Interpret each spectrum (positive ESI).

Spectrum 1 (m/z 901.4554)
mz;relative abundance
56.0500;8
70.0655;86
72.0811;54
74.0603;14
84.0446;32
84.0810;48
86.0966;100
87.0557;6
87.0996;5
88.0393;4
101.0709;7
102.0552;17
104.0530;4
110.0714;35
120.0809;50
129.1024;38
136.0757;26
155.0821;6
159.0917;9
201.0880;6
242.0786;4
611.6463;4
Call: Best ion formula, uncertain: C47H62N7O11+. The selected precursor is its M+1 isotope peak. It comes off at 243 s.

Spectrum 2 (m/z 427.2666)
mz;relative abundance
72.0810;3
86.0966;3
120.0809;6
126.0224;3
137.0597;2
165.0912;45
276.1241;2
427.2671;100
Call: By mass alone: 120.0809 C8H10N+, 86.0966 C5H12N+, 72.0810 C4H10N+. Formula: undetermined. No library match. It comes off at 249 s.

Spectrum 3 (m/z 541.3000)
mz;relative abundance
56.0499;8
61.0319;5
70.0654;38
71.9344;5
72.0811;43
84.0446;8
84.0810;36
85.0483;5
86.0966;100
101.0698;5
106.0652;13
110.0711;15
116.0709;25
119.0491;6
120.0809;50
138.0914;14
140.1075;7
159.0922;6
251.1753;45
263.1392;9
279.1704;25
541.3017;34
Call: Best ion formula, uncertain: C29H41N4O6+. This scan alone may not settle the call. It comes off at 240 s.

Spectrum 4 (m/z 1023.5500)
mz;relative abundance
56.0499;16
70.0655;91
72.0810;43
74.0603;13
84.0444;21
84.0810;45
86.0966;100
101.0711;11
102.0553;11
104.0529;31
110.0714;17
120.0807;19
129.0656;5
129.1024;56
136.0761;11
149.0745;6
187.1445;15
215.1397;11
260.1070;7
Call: By mass alone: 129.1024 C6H13N2O+, 120.0807 C8H10N+, 110.0714 C5H8N3+, 86.0966 C5H12N+, 84.0810 C5H10N+, 84.0444 C4H6NO+, 72.0810 C4H10N+, 70.0655 C4H8N+. Possible markers: 120.0807 (phenylalanine immonium), 110.0714 (histidine immonium), 86.0966 (leucine or isoleucine immonium). Formula: undetermined. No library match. It comes off at 226 s.

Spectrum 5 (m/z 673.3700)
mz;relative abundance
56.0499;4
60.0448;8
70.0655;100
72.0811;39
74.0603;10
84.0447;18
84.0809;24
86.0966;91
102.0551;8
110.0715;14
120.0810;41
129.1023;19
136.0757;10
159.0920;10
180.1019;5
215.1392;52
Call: By mass alone: 129.1023 C6H13N2O+, 120.0810 C8H10N+, 110.0715 C5H8N3+, 86.0966 C5H12N+, 84.0809 C5H10N+, 84.0447 C4H6NO+, 72.0811 C4H10N+, 70.0655 C4H8N+. Possible markers: 120.0810 (phenylalanine immonium), 86.0966 (leucine or isoleucine immonium), 84.0809 (lysine or pipecolate immonium). Candidate ion formulas, none certain: C36H53N2O10+ (93% of fragment height). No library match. It comes off at 233 s.

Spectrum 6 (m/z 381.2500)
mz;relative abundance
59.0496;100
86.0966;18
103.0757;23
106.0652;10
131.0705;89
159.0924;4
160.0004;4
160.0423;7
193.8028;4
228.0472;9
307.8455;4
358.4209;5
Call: By mass alone: 131.0705 C6H11O3+, 106.0652 C7H8N+, 103.0757 C5H11O2+, 86.0966 C5H12N+, 59.0496 C3H7O+. Possible markers: 86.0966 (leucine or isoleucine immonium). Candidate ion formulas, none certain: C19H33N4O4+ (67% of fragment height). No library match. It comes off at 234 s.

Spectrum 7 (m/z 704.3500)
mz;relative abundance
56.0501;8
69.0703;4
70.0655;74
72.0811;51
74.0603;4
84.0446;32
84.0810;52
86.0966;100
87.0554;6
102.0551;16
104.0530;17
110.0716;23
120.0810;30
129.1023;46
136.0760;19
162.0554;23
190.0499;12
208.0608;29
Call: By mass alone: 129.1023 C6H13N2O+, 120.0810 C8H10N+, 110.0716 C5H8N3+, 86.0966 C5H12N+, 84.0810 C5H10N+, 84.0446 C4H6NO+, 72.0811 C4H10N+, 70.0655 C4H8N+. Possible markers: 120.0810 (phenylalanine immonium), 110.0716 (histidine immonium), 86.0966 (leucine or isoleucine immonium). Formula: undetermined. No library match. It comes off at 258 s.

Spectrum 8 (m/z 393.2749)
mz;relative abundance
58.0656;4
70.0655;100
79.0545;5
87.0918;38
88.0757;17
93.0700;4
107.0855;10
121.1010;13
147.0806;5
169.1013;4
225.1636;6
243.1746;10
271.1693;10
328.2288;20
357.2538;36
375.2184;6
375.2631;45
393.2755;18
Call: Precursor loses 2 H2O to 357.2538. Fragment formulas: 87.0918 C4H11N2+, 70.0655 C4H8N+. Ion C22H37N2O4+, likely [M+H]+ of C22H36N2O4; structure open. It comes off at 248 s.

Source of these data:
Organism: Mus musculus
Instrument: Q Exactive
Sample metadata: extract: methanol-water (1:1); method: reverse phase C18, positive ESI, Q Exactive; material: colon
Project: ABX 3D Mouse Plates 1-16
Accession: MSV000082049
